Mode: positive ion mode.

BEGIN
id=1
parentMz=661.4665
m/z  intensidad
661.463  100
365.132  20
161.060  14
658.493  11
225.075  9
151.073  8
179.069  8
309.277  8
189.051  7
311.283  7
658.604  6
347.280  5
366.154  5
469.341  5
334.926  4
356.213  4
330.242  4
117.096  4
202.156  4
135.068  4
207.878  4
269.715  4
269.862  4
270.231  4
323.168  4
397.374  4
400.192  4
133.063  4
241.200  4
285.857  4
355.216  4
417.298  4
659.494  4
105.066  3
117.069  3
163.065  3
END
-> Best ion formula, uncertain: C37H66NaO8+. Another ion of the same compound would help confirm this. It comes off at 9.8 min.

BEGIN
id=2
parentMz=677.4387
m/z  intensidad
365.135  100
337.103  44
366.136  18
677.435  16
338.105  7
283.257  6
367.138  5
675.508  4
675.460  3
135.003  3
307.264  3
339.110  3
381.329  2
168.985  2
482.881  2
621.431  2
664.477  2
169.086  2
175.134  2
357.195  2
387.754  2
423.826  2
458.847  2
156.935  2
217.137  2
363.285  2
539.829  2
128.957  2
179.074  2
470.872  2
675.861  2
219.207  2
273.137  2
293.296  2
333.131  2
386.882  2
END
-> Best ion formula, uncertain: C37H66KO8+. Another ion of the same compound would help confirm this. It comes off at 9.8 min.

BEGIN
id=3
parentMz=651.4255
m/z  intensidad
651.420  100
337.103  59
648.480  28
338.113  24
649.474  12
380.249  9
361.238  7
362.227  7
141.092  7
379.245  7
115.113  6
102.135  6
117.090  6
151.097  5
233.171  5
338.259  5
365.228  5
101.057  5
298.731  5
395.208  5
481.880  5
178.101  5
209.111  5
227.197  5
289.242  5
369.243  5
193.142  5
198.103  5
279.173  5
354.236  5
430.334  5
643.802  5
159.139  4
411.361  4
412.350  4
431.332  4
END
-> Best ion formula, uncertain: C35H64KO8+. Another ion of the same compound would help confirm this. It comes off at 9.3 min.

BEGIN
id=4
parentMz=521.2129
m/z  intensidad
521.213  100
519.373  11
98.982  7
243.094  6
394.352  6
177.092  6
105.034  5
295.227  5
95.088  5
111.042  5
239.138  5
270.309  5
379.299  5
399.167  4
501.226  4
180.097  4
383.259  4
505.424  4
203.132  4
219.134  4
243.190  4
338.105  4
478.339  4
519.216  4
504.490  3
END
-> Best ion formula, uncertain: C28H34NaO8+. Another ion of the same compound would help confirm this. It comes off at 9.5 min.

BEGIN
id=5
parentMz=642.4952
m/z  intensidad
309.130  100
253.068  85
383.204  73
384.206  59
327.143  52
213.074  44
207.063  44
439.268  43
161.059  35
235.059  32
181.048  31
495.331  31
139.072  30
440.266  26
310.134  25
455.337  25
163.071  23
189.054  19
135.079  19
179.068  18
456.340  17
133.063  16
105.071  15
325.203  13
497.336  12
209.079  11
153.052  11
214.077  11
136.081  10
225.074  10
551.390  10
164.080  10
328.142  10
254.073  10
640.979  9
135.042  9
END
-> Ion C36H68NO8+, likely [M+NH4]+ of C36H64O8; structure open. It comes off at 9.6 min.
Fragment ions: 455.337: C26H47O6+; 327.143: C16H23O7+; 309.130: C16H21O6+; 253.068: C12H13O6+; 235.059: C12H11O5+; 225.074: C11H13O5+; 213.074: C10H13O5+; 209.079: C11H13O4+; 207.063: C11H11O4+; 189.054: C11H9O3+; 181.048: C9H9O4+; 179.068: C10H11O3+; 161.059: C10H9O2+; 135.079: C9H11O+; 135.042: C8H7O2+; 133.063: C9H9O+; 105.071: C8H9+

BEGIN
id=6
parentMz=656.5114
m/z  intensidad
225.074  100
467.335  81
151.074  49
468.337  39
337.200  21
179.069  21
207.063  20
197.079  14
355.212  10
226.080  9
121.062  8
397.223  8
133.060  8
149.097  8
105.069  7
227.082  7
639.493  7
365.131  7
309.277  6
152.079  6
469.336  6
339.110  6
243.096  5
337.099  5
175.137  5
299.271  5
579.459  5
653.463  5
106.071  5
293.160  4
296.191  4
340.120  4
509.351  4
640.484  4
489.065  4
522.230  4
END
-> Best ion formula, uncertain: C37H70NO8+. This scan alone may not settle the call. It comes off at 9.8 min.
Fragment ions: 579.459: C35H63O6+ loss of C2H7NO2; 467.335: C27H47O6+; 355.212: C19H31O6+; 337.200: C19H29O5+; 309.277: C20H37O2+; 299.271: C22H35+; 293.160: C13H25O7+; 227.082: C18H11+; 225.074: C11H13O5+; 207.063: C11H11O4+; 197.079: C10H13O4+; 179.069: C10H11O3+; 151.074: C9H11O2+; 121.062: C8H9O+; 105.069: C8H9+

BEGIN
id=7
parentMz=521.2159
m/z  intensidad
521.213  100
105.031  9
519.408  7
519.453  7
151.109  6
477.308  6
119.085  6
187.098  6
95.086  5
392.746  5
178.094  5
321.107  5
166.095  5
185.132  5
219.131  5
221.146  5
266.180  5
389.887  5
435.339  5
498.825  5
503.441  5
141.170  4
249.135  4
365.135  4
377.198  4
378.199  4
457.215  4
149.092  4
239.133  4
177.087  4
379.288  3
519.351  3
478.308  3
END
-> Best ion formula, uncertain: C28H34NaO8+. Another ion of the same compound would help confirm this. It comes off at 9.5 min.

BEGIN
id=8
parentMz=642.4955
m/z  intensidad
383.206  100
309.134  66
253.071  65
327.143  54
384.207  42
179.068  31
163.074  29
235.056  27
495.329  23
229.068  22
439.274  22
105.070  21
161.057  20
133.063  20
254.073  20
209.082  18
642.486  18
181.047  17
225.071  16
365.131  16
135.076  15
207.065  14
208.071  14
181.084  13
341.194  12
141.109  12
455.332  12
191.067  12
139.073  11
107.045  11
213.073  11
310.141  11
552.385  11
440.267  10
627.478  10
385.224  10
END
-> Ion C36H68NO8+, likely [M+NH4]+ of C36H64O8; structure open. It comes off at 9.6 min.
Fragment ions: 642.486: precursor; 455.332: C26H47O6+; 385.224: C20H33O7+; 341.194: C18H29O6+; 327.143: C16H23O7+; 253.071: C12H13O6+; 235.056: C12H11O5+; 229.068: C10H13O6+; 213.073: C10H13O5+; 207.065: C11H11O4+; 191.067: C11H11O3+; 181.084: C10H13O3+; 181.047: C9H9O4+; 179.068: C10H11O3+; 163.074: C10H11O2+; 161.057: C10H9O2+; 133.063: C9H9O+; 105.070: C8H9+

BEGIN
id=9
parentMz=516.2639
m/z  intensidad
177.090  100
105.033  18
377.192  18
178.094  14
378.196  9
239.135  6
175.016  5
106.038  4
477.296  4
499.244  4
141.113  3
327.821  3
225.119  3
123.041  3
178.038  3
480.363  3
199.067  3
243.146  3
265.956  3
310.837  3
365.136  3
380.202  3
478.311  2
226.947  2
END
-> Ion C28H38NO8+, likely [M+NH4]+ of C28H34O8; structure open. It comes off at 9.8 min.
Fragment ions: 377.192: C21H29O6+; 177.090: C11H13O2+; 105.033: C7H5O+

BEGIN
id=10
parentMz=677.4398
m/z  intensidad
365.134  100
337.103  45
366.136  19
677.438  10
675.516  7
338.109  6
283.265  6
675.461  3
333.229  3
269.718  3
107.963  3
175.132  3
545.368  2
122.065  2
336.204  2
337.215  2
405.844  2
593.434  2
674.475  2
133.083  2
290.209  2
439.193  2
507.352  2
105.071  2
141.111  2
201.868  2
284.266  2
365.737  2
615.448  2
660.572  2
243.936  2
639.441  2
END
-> Best ion formula, uncertain: C37H66KO8+. Another ion of the same compound would help confirm this. It comes off at 9.9 min.

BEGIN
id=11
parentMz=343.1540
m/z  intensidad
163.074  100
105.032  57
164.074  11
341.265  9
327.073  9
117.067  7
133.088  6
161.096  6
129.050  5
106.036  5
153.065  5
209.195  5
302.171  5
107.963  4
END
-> [M+H]+ of C20H22O5; best candidate, uncertain: Di(propylene glycol) dibenzoate, CC(COCC(C)OC(=O)c1ccccc1)OC(=O)c1ccccc1. This scan alone may not settle the call. It comes off at 9.3 min.
Possible structures for C20H22O5 [M+H]+ (probability): Di(propylene glycol) dibenzoate, CC(COCC(C)OC(=O)c1ccccc1)OC(=O)c1ccccc1 54%; 2-(2-benzoyloxypropoxy)propyl benzoate, CC(COC(=O)c1ccccc1)OCC(C)OC(=O)c1ccccc1 12%; 3-(3-benzoyloxypropoxy)propyl benzoate, O=C(OCCCOCCCOC(=O)c1ccccc1)c1ccccc1 9%; 2-(1-benzoyloxypropan-2-yloxy)propyl benzoate, CC(COC(=O)c1ccccc1)OC(C)COC(=O)c1ccccc1 5%; not listed 20%
Fragment ions: 163.074: C10H11O2+; 161.096: C11H13O+; 105.032: C7H5O+

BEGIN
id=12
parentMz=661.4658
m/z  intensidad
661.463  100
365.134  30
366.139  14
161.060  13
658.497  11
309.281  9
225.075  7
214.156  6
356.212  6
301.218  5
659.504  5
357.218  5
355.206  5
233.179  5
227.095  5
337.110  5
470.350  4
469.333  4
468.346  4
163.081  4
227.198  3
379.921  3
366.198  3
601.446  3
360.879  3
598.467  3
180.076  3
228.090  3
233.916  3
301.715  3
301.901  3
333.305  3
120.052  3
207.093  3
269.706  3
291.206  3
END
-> Best ion formula, uncertain: C37H66NaO8+. Another ion of the same compound would help confirm this. It comes off at 9.8 min.

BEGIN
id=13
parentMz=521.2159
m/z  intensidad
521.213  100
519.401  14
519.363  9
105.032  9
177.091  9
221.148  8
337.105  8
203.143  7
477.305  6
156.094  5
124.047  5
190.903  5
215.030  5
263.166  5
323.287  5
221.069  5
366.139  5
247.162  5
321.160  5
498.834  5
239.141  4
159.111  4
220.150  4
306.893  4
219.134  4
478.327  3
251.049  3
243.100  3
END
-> Ion C28H34NaO8+, likely [M+Na]+ of C28H34O8; structure open. Another ion of the same compound would help confirm this. It comes off at 9.4 min.
Fragment ions: 521.213: precursor; 221.148: C12H22NaO2+; 215.030: C10H8NaO4+; 203.143: C14H19O+; 177.091: C11H13O2+

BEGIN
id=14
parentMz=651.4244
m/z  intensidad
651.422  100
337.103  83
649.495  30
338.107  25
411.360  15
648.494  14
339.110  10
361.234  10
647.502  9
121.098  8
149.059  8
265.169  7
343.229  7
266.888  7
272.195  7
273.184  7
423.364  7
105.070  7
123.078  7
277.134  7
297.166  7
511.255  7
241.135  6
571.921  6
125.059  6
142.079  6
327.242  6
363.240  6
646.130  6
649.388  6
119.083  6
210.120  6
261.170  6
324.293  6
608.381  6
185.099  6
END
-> Best ion formula, uncertain: C35H64KO8+. Another ion of the same compound would help confirm this. It comes off at 9.3 min.

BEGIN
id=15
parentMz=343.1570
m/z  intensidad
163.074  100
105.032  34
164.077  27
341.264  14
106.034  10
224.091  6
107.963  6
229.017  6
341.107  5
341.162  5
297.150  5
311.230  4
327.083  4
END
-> [M+H]+ of C20H22O5; best candidate, uncertain: Di(propylene glycol) dibenzoate, CC(COCC(C)OC(=O)c1ccccc1)OC(=O)c1ccccc1. This scan alone may not settle the call. It comes off at 9.3 min.
Possible structures for C20H22O5 [M+H]+ (probability): Di(propylene glycol) dibenzoate, CC(COCC(C)OC(=O)c1ccccc1)OC(=O)c1ccccc1 51%; 2-(2-benzoyloxypropoxy)propyl benzoate, CC(COC(=O)c1ccccc1)OCC(C)OC(=O)c1ccccc1 9%; 3-(3-benzoyloxypropoxy)propyl benzoate, O=C(OCCCOCCCOC(=O)c1ccccc1)c1ccccc1 8%; 2-(1-benzoyloxypropan-2-yloxy)propyl benzoate, CC(COC(=O)c1ccccc1)OC(C)COC(=O)c1ccccc1 7%; not listed 25%
Fragment ions: 297.150: C19H21O3+ loss of CH2O2; 163.074: C10H11O2+; 105.032: C7H5O+

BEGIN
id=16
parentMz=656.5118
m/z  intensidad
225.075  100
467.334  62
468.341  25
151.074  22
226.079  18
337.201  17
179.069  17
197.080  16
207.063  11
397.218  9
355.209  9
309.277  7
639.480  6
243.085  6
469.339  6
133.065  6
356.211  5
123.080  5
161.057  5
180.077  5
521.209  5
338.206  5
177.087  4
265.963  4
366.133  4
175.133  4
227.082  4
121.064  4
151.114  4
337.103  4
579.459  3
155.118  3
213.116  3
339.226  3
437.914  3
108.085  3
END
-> Best ion formula, uncertain: C37H70NO8+. This scan alone may not settle the call. It comes off at 9.8 min.
Fragment ions: 639.480: C37H67O8+ loss of NH3; 467.334: C27H47O6+; 355.209: C19H31O6+; 337.201: C19H29O5+; 309.277: C20H37O2+; 243.085: C11H15O6+; 225.075: C11H13O5+; 207.063: C11H11O4+; 197.080: C10H13O4+; 179.069: C10H11O3+; 161.057: C10H9O2+; 151.074: C9H11O2+; 133.065: C9H9O+; 123.080: C8H11O+

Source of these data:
Sample origin: Homo sapiens
Instrument: maXis
Material: skin swab
Dataset: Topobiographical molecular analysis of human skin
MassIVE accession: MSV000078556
